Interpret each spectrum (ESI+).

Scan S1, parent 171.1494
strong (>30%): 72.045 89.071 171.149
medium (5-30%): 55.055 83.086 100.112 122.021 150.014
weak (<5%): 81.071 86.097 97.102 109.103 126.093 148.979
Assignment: Tentatively 3-Cyclohexyl-1,1-dimethylurea, CN(C)C(=O)NC1CCCCC1 (C9H18N2O, [M+H]+). Eluted at 5.0 min.
Peak assignments: 171.149 precursor; 100.112 C6H14N+ (loss of C3H5NO); 89.071 C3H9N2O+ (loss of C6H10); 86.097 C5H12N+ (loss of C4H7NO); 83.086 C6H11+ (loss of C3H8N2O); 72.045 C3H6NO+ (loss of C6H13N); 55.055 C4H7+
Possible structures for C9H18N2O [M+H]+ (probability): 3-Cyclohexyl-1,1-dimethylurea, CN(C)C(=O)NC1CCCCC1: 0.62; not listed: 0.38

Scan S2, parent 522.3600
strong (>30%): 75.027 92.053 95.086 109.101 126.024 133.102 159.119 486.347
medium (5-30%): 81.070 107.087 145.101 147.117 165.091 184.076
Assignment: Likely formula C30H51NO4S ([M+H]+, ion C30H52NO4S+). Eluted at 4.9 min.
Peak assignments: 184.076 C12H10NO+; 165.091 C10H13O2+; 159.119 C9H19S+; 147.117 C11H15+; 145.101 C11H13+; 133.102 C10H13+; 109.101 C8H13+; 95.086 C7H11+; 92.053 C3H10NS+; 81.070 C6H9+; 75.027 C3H7S+

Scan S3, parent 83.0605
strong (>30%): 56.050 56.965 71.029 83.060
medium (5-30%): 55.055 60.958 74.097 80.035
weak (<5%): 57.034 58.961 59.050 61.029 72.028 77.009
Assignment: Tentatively Fomepizole, Cc1cn[nH]c1 (C4H6N2, [M+H]+). Eluted at 4.9 min.

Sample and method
Organism: Mus musculus
Mass spectrometer: Q Exactive
Run details: health: healthy; time: age 10.5 weeks; method: RPLC positive mode Q Exactive; treatment: air (control); material: feces; medium: high-fat diet; genotype: Ldlr knockout
Title: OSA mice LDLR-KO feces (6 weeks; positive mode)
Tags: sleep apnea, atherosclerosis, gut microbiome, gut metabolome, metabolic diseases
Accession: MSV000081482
